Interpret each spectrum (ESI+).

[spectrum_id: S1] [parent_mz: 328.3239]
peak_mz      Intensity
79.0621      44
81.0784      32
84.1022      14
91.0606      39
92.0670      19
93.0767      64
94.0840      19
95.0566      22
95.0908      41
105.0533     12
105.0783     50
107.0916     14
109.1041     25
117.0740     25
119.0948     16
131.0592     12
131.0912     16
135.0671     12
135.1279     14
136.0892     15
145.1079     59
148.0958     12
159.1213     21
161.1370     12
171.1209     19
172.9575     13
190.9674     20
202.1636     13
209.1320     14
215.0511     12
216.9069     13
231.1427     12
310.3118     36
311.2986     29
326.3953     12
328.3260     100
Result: Neutral losses: NH3 to 311.2986. It comes off at 232 s.

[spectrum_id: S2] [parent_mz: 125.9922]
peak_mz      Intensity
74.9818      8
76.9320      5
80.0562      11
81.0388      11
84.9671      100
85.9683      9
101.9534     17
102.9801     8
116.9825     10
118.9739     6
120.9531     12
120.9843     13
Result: Likely inorganic or metal-containing ion. A better scan would help confirm this. Estimated probability 0.78. It comes off at 236 s.

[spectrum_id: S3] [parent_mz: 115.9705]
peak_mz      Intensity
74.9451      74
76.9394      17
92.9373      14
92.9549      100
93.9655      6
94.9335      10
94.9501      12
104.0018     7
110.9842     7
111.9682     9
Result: Likely inorganic or metal-containing ion. Estimated probability 0.80. It comes off at 236 s.

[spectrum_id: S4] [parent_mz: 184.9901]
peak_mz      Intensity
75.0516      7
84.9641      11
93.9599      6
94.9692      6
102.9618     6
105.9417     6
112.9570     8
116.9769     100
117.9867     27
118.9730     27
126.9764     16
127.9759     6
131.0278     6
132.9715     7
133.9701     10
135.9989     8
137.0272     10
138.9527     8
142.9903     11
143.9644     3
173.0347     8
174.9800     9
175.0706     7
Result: Likely inorganic or metal-containing ion. Estimated probability 0.80. It comes off at 243 s.

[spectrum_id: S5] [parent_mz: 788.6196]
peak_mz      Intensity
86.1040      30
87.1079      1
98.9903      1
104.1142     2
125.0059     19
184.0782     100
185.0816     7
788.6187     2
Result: Probably PC 36:1, C44H86NO8P, as [M+H]+. A better scan would help confirm this. Estimated probability 0.80. It comes off at 247 s.
Annotated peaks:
788.6187: precursor
184.0782: C12H10NO+

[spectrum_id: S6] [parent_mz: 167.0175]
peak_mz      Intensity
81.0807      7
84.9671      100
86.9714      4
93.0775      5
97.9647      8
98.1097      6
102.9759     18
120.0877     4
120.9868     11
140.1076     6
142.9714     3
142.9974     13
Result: Likely inorganic or metal-containing ion. Estimated probability 0.80. It comes off at 252 s.

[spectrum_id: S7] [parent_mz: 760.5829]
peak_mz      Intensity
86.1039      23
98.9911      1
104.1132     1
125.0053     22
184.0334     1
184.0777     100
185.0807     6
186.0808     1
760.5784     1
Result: C42H83NO8P+; most likely C42H82NO8P as [M+H]+. No structure assigned. Likely class: Glycerophospholipids. A better scan would help confirm this. Estimated probability 0.89. It comes off at 254 s.
Annotated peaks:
184.0777: C12H10NO+

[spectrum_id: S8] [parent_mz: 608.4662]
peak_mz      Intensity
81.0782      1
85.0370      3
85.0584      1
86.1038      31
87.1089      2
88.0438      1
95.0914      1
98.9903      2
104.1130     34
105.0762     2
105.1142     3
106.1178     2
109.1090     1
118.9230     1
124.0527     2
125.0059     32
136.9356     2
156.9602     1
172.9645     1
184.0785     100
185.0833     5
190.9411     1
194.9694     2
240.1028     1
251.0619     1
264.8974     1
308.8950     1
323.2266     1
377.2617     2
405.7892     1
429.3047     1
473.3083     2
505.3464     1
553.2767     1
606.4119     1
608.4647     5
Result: The ion is C32H67NO7P+. Some main peaks are unassigned, so the spectrum may be mixed. It comes off at 262 s.

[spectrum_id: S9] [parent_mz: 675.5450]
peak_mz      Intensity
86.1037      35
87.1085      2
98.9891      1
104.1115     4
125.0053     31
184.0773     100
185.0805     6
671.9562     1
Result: Probably SM 32:1;O2, C37H75N2O6P, as [M+H]+. A better scan would help confirm this. Estimated probability 0.81. It comes off at 266 s.
Annotated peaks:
184.0773: C12H10NO+

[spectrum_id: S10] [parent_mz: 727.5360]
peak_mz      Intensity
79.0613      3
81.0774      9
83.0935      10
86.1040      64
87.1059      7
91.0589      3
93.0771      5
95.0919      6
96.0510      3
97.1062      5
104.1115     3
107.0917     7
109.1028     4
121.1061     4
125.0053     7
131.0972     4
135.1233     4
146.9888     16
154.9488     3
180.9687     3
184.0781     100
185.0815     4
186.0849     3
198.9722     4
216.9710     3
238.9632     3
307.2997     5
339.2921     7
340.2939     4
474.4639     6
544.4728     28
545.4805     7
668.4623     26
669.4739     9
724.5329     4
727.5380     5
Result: Best ion formula, uncertain: C38H77N2NaO7P+. Estimated probability 0.53. It comes off at 272 s.
Annotated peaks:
727.5380: precursor
668.4623: C35H68NNaO7P+ loss of C3H9N
474.4639: C30H61NNaO+
184.0781: C12H10NO+
109.1028: C8H13+

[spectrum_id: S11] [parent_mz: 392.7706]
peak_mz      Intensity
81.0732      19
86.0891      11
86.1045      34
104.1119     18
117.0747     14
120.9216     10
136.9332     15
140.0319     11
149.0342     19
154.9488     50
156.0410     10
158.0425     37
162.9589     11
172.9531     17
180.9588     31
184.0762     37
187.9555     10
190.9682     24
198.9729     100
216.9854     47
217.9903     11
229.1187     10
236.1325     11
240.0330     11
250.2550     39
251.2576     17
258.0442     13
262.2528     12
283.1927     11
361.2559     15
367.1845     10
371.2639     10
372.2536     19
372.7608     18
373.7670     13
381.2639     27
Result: Likely inorganic or metal-containing ion. A better scan would help confirm this. Estimated probability 0.78. It comes off at 274 s.

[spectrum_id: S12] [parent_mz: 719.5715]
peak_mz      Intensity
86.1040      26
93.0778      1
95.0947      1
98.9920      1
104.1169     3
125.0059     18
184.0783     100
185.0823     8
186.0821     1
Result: Probably SM 34:1;O3, C39H79N2O7P, as [M+H]+. Estimated probability 0.74. It comes off at 280 s.
Annotated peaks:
184.0783: C12H10NO+

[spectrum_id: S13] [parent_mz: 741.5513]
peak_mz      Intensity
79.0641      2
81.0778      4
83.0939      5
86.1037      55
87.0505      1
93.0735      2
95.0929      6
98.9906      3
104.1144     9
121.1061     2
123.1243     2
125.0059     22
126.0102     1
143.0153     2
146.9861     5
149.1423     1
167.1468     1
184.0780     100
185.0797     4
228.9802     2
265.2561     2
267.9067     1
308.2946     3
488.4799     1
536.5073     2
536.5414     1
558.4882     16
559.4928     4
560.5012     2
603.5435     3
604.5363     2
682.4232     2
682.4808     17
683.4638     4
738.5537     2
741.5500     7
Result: Best ion formula, uncertain: C39H79N2NaO7P+. Estimated probability 0.58. It comes off at 288 s.
Annotated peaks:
741.5500: precursor
682.4808: C36H70NNaO7P+ loss of C3H9N
184.0780: C12H10NO+
146.9861: C4H4O4P+

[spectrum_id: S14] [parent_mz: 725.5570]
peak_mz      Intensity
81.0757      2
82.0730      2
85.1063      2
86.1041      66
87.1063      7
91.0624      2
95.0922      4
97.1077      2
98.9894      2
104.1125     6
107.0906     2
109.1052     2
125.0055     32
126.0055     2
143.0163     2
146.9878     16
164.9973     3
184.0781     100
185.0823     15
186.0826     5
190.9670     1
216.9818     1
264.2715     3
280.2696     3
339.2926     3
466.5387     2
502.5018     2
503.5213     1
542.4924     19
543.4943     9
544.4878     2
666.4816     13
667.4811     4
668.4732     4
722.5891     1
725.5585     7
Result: C41H78N2O6P+; most likely C41H77N2O6P as [M+H]+. No structure assigned. It comes off at 295 s.

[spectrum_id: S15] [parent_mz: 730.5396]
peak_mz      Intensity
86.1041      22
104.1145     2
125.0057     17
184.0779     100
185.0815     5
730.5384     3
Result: C40H77NO8P+; most likely C40H76NO8P as [M+H]+. No structure assigned. Likely class: Glycerophospholipids. Estimated probability 0.93. It comes off at 306 s.
Annotated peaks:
730.5384: precursor
184.0779: C12H10NO+

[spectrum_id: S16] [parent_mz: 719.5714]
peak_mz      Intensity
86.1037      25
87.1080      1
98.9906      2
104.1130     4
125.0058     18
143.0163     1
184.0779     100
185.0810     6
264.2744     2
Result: Best ion formula, uncertain: C39H80N2O7P+. Estimated probability 0.74. It comes off at 310 s.
Annotated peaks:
184.0779: C12H10NO+

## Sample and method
Organism or sample type: Mus musculus
MS platform: impact
Sample metadata: extract: organic (dichloromethane:methanol 3:1); material: ear tissue, lesion site or matched center; time: 8 weeks post-infection; treatment: uninfected control
Data set: Leishmania major ear infection Apr 2017
